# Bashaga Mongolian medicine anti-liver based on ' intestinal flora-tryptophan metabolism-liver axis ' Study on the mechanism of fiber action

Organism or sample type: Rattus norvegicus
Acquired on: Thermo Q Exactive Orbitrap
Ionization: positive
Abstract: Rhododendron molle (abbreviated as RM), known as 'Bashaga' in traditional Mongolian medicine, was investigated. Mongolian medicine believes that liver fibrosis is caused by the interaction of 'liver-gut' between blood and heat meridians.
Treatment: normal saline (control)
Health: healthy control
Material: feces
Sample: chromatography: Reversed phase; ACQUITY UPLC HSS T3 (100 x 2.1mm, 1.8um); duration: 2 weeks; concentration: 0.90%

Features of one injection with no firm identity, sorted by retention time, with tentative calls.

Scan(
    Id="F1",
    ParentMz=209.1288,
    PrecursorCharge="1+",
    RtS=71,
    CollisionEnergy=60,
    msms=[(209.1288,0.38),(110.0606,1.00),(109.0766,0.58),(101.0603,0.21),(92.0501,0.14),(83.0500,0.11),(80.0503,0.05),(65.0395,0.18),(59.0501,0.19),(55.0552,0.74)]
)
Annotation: Main product ions: 110.0606 C6H8NO+, 109.0766 C6H9N2+, 101.0603 C5H9O2+, 55.0552 C4H7+. Best ion formula, uncertain: C11H17N2O2+.

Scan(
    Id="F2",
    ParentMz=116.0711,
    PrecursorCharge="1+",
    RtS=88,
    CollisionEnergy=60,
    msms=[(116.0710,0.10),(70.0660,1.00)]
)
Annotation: Mass differences fit CH2O2 to 70.0660. Likely Proline, O=C(O)C1CCCN1 or a close isomer (C5H9NO2, [M+H]+). Likely class: Carboxylic acids and derivatives.
Chance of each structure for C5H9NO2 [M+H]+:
- Proline, O=C(O)C1CCCN1 (0.46)
- not listed (0.54)

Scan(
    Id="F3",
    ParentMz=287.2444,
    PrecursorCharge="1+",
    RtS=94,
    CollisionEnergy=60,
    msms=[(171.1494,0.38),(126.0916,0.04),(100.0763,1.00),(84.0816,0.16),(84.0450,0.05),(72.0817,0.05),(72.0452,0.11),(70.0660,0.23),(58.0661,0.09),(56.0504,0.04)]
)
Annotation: Fragments: 171.1494 C9H19N2O+, 100.0763 C5H10NO+, 84.0816 C5H10N+, 72.0452 C3H6NO+, 70.0660 C4H8N+, 58.0661 C3H8N+. [M+H]+ of C14H30N4O2; best candidate, uncertain: N1,N12-Diacetylspermine, CC(=O)NCCCNCCCCNCCCNC(C)=O.
Chance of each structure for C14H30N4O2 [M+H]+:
- N1,N12-Diacetylspermine, CC(=O)NCCCNCCCCNCCCNC(C)=O (0.57)
- not listed (0.43)

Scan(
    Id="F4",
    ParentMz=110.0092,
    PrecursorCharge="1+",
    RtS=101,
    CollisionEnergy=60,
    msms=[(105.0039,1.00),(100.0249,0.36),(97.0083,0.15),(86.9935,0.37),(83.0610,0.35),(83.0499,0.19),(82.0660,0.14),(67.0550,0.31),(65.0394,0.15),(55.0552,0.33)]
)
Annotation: Probably not a sample metabolite as such: magnesium adduct ion, MgC3H4NO2+. A better scan would help confirm this.

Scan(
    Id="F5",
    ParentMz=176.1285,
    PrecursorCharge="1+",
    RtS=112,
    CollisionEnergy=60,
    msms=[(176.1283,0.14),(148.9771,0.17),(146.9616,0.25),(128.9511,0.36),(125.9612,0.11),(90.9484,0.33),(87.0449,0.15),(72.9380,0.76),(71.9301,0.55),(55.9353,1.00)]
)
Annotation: Best ion formula, uncertain: C8H18NO3+. The call may need more than this one scan. Some main peaks are unassigned, so the spectrum may be mixed.

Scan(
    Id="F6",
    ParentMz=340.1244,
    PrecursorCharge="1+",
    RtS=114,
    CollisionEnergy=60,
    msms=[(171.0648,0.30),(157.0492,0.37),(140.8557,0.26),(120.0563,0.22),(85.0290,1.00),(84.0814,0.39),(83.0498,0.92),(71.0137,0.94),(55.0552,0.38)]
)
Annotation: Small ions: 120.0563 C6H6N3+, 85.0290 C4H5O2+, 84.0814 C5H10N+, 83.0498 C5H7O+, 71.0137 C3H3O2+.

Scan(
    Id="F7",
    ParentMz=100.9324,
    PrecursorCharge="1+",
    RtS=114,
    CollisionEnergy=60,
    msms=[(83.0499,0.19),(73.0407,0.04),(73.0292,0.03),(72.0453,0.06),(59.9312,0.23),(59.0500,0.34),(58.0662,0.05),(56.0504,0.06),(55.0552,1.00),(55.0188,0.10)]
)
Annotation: No annotation.

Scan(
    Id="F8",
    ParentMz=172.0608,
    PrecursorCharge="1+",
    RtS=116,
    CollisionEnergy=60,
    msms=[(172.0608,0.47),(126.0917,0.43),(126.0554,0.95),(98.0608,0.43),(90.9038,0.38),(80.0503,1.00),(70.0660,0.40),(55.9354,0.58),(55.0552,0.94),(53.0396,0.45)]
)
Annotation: Mass differences fit CH2O2 to 126.0554, C2H2O3 to 98.0608. Peaks explained: 126.0554 C6H8NO2+, 98.0608 C5H8NO+, 80.0503 C5H6N+, 70.0660 C4H8N+, 55.0552 C4H7+, 53.0396 C4H5+. Best ion formula, uncertain: C7H10NO4+.
Chance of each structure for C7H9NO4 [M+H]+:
- 2,3,4,5-tetrahydrodipicolinic acid, O=C(O)C1=NC(C(=O)O)CCC1 (0.23)
- 2-oxo-6-oxa-3-azabicyclo[3.2.1]octane-1-carboxylic acid, O=C(O)C12COC(CNC1=O)C2 (0.06)
- 2-hydroxy-6-methylidene-5-oxopiperidine-2-carboxylic acid, C=C1NC(O)(C(=O)O)CCC1=O (0.06)
- not listed (0.65)

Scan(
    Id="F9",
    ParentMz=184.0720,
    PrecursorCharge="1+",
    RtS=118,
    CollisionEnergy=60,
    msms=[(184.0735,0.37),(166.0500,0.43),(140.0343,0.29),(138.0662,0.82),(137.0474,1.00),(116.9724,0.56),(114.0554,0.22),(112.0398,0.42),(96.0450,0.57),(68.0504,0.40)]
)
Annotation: Mass differences fit CH2O2 to 138.0662. Peaks explained: 138.0662 C6H8N3O+, 96.0450 C5H6NO+. Likely formula C7H9N3O3 ([M+H]+, ion C7H10N3O3+).
Chance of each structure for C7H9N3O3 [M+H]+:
- Cc1nc(N)[nH]c(=O)c1CC(=O)O (0.36)
- not listed (0.64)

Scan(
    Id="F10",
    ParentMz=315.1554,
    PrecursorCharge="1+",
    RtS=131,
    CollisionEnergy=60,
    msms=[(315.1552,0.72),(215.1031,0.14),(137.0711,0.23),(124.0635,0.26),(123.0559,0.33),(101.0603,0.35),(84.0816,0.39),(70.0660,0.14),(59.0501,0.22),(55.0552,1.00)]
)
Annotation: Small ions: 123.0559 C6H7N2O+, 101.0603 C5H9O2+, 84.0816 C5H10N+, 70.0660 C4H8N+, 59.0501 C3H7O+.

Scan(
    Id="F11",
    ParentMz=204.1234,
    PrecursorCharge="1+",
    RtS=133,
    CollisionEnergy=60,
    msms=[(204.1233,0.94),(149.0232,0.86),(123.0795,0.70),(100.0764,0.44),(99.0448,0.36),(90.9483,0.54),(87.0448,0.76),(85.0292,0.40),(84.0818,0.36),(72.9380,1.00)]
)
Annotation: Best ion formula, uncertain: C9H18NO4+. The call may need more than this one scan.

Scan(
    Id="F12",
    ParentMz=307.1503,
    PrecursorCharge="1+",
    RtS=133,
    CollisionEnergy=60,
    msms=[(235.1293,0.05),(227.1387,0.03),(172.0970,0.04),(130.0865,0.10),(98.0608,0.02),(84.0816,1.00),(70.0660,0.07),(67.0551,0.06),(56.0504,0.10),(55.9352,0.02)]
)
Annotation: Likely formula C12H22N2O7 ([M+H]+, ion C12H23N2O7+). Likely class: Carboxylic acids and derivatives. A better scan would help confirm this.

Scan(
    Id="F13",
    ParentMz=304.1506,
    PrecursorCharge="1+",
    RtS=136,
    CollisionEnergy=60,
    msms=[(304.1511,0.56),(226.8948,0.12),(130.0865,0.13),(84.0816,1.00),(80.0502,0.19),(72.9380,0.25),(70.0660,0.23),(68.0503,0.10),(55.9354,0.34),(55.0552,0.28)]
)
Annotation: Best ion formula, uncertain: C12H22N3O6+. The call may need more than this one scan.

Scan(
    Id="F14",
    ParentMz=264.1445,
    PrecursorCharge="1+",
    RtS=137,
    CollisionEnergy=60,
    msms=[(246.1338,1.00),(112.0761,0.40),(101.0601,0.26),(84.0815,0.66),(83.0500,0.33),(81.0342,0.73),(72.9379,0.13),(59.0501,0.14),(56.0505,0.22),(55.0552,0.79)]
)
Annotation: Mass differences fit H2O to 246.1338, C6H12O6 to 84.0815. Fragments: 81.0342 C5H5O+, 55.0552 C4H7+. Likely formula C11H21NO6 ([M+H]+, ion C11H22NO6+).

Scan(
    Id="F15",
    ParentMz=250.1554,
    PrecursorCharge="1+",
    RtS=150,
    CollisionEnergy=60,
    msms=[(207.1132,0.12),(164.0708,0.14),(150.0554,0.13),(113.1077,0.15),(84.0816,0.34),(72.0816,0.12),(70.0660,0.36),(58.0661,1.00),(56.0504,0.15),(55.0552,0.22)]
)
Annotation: Likely formula C13H19N3O2 ([M+H]+, ion C13H20N3O2+).
